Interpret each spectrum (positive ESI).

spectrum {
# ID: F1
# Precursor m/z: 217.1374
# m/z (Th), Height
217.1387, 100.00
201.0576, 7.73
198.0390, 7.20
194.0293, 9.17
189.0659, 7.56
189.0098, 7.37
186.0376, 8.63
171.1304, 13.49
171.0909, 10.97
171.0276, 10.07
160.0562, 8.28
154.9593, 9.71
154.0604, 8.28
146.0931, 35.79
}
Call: Mass differences fit CH2O2 to 171.1304. RT = 1.9 min

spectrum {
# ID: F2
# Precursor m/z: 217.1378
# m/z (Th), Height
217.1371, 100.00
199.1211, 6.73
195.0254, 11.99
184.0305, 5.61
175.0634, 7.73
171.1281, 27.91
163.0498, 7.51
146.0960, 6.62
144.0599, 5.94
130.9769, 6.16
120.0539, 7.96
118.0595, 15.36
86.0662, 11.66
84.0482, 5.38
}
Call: No annotation. RT = 2.0 min

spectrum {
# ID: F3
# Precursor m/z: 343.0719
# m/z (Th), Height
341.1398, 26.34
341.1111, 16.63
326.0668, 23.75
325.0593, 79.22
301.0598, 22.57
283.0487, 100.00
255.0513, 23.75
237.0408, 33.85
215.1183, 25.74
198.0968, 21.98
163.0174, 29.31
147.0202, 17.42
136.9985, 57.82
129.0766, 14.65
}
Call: Best ion formula, uncertain: C15H11F4N2O3+. RT = 2.0 min.
Peaks: 147.0202 C4H4FN2O3+; 283.0487 C13H7F4N2O+ loss of C2H4O2; 301.0598 C13H9F4N2O2+ loss of C2H2O; 325.0593 C15H9F4N2O2+ loss of H2O; 326.0668 C15H10F4N2O2+•

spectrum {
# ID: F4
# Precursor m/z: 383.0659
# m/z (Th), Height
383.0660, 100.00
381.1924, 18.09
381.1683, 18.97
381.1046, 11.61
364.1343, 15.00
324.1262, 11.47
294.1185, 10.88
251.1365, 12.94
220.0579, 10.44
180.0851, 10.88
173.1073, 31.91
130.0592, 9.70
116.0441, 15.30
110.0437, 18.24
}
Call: By mass alone: 173.1073 C11H13N2+. RT = 2.0 min

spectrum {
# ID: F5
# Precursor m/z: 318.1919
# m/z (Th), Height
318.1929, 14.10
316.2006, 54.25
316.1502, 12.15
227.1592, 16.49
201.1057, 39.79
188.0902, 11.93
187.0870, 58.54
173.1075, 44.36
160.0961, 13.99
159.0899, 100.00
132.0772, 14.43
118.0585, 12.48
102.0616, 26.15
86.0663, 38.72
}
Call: By mass alone: 173.1075 C11H13N2+. RT = 2.0 min

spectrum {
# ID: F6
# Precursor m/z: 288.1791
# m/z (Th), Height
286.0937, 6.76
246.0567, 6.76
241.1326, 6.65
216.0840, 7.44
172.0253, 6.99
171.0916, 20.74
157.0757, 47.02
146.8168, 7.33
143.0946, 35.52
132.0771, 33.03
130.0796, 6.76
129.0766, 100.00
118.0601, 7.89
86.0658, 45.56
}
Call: No confident match or formula. RT = 2.0 min

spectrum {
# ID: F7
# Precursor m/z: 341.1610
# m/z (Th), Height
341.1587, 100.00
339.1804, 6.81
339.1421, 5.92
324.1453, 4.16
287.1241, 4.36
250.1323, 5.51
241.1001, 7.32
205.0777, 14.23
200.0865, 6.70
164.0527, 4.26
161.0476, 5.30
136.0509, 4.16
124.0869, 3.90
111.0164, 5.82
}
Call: By mass alone: 124.0869 C6H10N3+. RT = 2.1 min

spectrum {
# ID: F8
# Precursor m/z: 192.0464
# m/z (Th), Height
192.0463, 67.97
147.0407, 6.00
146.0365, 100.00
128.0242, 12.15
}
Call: Tentative formulas, best first: C10H7FNO2+ (score 0.26, explains 54%). RT = 2.1 min

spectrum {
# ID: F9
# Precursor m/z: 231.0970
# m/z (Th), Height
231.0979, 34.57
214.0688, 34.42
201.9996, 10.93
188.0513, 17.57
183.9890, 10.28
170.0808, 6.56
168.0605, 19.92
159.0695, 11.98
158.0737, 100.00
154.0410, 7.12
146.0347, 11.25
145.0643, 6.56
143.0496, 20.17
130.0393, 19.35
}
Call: Mass differences fit NH3 to 214.0688. By mass alone: 130.0393 C7H4N3+. RT = 2.1 min

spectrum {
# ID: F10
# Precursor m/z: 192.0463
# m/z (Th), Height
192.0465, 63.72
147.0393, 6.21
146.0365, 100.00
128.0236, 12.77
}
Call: Tentative formulas, best first: C10H7FNO2+ (score 0.34, explains 60%). RT = 2.1 min

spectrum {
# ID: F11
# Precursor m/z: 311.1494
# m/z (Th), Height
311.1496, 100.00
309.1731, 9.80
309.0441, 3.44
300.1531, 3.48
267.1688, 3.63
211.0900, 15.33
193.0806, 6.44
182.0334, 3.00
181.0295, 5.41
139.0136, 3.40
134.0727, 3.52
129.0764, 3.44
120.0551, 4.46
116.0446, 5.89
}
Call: By mass alone: 120.0551 C6H6N3+. RT = 2.1 min

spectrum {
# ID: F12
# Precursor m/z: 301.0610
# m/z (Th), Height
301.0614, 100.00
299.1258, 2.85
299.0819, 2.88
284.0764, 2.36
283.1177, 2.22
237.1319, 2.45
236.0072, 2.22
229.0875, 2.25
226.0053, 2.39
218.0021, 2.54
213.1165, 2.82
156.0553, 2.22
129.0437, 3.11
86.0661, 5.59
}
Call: By mass alone: 156.0553 C9H6N3+. RT = 2.2 min

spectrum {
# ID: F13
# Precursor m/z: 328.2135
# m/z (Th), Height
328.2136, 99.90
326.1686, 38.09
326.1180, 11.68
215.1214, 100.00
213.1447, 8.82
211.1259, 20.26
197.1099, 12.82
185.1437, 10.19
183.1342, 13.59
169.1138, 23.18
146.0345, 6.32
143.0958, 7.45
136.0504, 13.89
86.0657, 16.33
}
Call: No annotation. RT = 2.3 min

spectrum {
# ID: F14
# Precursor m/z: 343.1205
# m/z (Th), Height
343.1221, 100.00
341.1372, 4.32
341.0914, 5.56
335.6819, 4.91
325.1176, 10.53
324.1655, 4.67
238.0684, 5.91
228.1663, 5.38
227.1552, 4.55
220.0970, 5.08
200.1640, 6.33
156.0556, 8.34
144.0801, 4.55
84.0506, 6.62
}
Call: By mass alone: 156.0556 C9H6N3+, 144.0801 C10H10N+. RT = 2.3 min

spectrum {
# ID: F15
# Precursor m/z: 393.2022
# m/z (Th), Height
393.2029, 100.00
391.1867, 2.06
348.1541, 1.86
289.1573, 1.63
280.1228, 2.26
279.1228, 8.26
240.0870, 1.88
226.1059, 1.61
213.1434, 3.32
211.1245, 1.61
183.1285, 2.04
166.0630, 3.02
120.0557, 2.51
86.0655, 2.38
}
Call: Unassigned. RT = 2.3 min

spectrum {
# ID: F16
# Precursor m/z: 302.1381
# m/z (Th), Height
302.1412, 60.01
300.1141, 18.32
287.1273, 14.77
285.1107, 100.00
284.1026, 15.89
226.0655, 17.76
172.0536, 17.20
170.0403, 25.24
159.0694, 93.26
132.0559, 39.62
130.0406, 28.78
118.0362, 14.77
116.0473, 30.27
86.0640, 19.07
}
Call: Mass differences fit NH3 to 285.1107. RT = 2.3 min

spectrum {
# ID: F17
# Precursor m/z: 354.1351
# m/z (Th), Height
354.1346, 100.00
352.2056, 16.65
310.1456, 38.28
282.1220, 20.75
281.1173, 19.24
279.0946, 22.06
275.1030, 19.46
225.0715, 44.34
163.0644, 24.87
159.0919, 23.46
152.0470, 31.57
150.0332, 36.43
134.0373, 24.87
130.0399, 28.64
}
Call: By mass alone: 159.0919 C10H11N2+, 130.0399 C7H4N3+. Often a marker: 159.0919 (tryptophan immonium); isomers are possible. RT = 2.4 min

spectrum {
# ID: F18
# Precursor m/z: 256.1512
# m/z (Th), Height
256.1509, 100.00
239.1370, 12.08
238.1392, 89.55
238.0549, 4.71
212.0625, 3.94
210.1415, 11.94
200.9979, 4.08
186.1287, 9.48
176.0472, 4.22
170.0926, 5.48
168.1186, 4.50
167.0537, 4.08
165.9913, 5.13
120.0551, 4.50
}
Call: Mass differences fit H2O to 238.1392. By mass alone: 120.0551 C6H6N3+. RT = 2.4 min

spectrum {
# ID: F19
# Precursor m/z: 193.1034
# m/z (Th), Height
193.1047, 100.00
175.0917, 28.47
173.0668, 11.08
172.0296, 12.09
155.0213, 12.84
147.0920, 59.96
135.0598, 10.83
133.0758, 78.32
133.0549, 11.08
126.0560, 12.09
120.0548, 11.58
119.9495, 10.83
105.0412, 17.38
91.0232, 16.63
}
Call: Mass differences fit H2O to 175.0917. RT = 2.4 min

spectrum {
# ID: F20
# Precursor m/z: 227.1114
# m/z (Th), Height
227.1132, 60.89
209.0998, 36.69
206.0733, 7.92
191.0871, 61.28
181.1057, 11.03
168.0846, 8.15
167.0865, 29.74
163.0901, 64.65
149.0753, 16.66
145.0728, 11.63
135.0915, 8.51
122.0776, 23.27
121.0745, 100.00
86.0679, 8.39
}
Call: Mass differences fit H2O to 209.0998, CH2O2 to 181.1057. RT = 2.5 min

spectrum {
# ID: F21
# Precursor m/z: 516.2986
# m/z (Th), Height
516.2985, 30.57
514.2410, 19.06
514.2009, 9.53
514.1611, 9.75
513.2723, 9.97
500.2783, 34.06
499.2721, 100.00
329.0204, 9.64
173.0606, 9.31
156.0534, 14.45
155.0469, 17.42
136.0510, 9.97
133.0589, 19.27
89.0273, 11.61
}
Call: No confident match or formula. RT = 2.5 min

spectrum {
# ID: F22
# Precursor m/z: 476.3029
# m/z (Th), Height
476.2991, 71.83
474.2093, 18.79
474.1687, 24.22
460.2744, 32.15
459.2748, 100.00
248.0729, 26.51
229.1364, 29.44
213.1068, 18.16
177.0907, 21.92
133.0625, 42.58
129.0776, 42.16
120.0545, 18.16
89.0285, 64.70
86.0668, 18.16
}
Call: Best ion formula, uncertain: C27H42NO6+. RT = 2.6 min

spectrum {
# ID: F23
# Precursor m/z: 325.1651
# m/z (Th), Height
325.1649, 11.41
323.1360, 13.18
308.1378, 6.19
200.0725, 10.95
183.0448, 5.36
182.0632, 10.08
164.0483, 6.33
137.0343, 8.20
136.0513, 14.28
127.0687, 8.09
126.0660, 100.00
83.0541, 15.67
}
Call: By mass alone: 126.0660 C5H8N3O+. Tentative formulas, best first: C11H26N4O5P+ (score 0.19, explains 45%). RT = 2.7 min

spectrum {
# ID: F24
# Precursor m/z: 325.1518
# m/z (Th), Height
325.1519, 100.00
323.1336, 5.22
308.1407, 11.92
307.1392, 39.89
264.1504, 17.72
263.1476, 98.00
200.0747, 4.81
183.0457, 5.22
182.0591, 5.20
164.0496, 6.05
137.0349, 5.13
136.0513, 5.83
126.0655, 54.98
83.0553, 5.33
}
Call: Mass differences fit H2O to 307.1392. Tentative formulas, best first: C14H21N4O5+ (score 0.80, explains 65%). The first would be C14H20N4O5 as [M+H]+. Assuming C14H21N4O5+: main product ions: 307.1392 C14H19N4O4+, 182.0591 C12H8NO+, 137.0349 C6H5N2O2+, 136.0513 C6H6N3O+, 126.0655 C5H8N3O+. RT = 2.7 min

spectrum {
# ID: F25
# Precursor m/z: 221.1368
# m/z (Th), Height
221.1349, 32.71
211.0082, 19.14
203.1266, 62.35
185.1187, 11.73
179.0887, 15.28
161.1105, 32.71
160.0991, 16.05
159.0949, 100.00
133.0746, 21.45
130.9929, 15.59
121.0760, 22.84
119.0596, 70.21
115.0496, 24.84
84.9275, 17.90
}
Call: Mass differences fit C3H6 to 179.0887. RT = 2.7 min

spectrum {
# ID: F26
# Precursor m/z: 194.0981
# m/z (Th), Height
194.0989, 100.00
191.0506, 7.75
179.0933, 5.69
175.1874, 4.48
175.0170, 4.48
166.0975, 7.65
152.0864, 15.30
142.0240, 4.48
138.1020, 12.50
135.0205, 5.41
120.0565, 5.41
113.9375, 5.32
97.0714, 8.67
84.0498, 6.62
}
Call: Mass differences fit C2H2O to 152.0864. RT = 2.8 min

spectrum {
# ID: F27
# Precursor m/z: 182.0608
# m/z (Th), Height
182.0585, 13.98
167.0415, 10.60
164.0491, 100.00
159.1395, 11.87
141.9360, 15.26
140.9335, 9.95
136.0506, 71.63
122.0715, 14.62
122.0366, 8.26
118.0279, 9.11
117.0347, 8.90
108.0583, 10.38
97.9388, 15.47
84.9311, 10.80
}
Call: Mass differences fit H2O to 164.0491. RT = 2.8 min

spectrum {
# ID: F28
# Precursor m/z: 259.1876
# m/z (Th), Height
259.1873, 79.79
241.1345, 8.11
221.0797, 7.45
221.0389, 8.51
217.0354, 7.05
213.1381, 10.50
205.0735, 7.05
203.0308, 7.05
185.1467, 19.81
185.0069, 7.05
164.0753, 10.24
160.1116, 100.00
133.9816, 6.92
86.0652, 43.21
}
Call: Not annotated. RT = 2.9 min

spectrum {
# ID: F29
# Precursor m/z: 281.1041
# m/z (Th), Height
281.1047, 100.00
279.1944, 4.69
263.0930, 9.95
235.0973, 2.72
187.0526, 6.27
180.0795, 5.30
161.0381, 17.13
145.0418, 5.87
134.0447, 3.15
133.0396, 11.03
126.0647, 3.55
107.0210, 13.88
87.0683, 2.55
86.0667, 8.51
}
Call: Mass differences fit H2O to 263.0930, CH2O2 to 235.0973. RT = 3.0 min

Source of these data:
Sample origin: Homo sapiens
Instrument: maXis
Material: feces on swab
Treatment: storage in 100% ethanol
Data set: 20200205 FecalKit LCMS Evaluation
